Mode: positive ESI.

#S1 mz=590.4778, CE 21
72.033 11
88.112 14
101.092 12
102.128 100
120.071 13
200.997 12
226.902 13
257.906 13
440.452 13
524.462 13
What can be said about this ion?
Candidate ion formulas, none certain: C36H64NO5+ 0.10. Retention 14.8 min.

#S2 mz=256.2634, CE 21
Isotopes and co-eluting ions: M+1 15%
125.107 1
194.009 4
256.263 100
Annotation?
Composition C16H34NO+; not identified further. Possibly formed in the source. Retention 14.8 min.

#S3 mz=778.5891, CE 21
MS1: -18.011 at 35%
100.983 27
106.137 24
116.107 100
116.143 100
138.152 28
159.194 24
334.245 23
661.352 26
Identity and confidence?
No confident match or formula. Retention 14.8 min.

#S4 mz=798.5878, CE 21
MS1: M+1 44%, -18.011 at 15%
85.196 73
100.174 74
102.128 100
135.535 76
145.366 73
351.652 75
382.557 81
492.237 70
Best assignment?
Ion formula probably C48H80NO8+. This ion alone may not settle the call. Some main peaks are unassigned, so the spectrum may be mixed. Retention 14.8 min.

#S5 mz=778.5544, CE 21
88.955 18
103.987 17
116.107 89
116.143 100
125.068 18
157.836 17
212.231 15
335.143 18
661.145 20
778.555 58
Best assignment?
Unassigned. Retention 14.8 min.

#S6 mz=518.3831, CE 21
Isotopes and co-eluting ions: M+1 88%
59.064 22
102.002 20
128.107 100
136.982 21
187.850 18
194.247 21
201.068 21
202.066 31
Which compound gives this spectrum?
Unassigned. Retention 14.8 min.

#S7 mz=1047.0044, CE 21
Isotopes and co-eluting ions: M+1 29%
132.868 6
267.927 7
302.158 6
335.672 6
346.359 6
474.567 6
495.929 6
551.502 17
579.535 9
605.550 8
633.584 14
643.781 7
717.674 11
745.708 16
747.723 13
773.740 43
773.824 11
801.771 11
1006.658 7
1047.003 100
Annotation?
Ion formula probably C67H132NO6+. Retention 14.8 min.

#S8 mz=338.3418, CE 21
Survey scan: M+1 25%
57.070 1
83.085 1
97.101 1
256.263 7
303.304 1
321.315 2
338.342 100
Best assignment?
Likely formula C22H43NO ([M+H]+, ion C22H44NO+). (p = 0.75). Retention 14.9 min.
Peak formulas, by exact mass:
- 338.342 = precursor
- 321.315 = C22H41O+
- 303.304 = C22H39+
- 256.263 = C16H34NO+
- 97.101 = C7H13+
- 83.085 = C6H11+
- 57.070 = C4H9+
Ranked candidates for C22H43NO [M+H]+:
- N-cyclohexylhexadecanamide, CCCCCCCCCCCCCCCC(=O)NC1CCCCC1, p=0.11
- other, p=0.89

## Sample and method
Organism or sample type: Homo sapiens; human cytomegalovirus
Mass spectrometer: Thermo Orbitrap Exploris 240
Dose: 100 ug/mL
Method: positive mode, reversed phase C18
Treatment: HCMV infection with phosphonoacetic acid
Material: cultured primary fibroblast cells
Time: 72 hours post infection
Strain: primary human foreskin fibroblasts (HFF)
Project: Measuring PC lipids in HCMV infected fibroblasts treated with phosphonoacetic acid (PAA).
